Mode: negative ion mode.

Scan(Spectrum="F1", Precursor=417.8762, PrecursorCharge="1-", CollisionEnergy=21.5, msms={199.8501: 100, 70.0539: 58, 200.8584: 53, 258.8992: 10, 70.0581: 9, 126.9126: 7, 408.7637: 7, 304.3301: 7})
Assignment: Likely inorganic or metal-containing ion. This scan alone may not settle the call. (p = 0.78). Observed at 17.6 min.

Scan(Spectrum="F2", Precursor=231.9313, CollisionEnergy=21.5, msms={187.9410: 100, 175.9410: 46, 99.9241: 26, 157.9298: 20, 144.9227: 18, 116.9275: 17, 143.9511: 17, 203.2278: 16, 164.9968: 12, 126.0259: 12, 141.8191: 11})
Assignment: Likely inorganic or metal-containing ion. (p = 0.80). Observed at 17.6 min.

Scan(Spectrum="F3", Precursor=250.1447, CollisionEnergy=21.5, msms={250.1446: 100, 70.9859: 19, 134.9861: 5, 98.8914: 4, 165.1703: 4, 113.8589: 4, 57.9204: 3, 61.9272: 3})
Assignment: Likely inorganic or metal-containing ion. This scan alone may not settle the call. (p = 0.78). Observed at 17.6 min.

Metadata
Species: Solanum lycopersicum
Instrument: Thermo Q Exactive Plus Orbitrap
Study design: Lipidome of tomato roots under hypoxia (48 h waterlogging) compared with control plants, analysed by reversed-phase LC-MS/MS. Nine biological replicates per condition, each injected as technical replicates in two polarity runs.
Sample: treatment: hypoxia (48 h waterlogging); extract: isopropanol/chloroform/methanol lipid extraction; material: roots; method: C30 reversed phase, negative mode; strain: Moneymaker
Study: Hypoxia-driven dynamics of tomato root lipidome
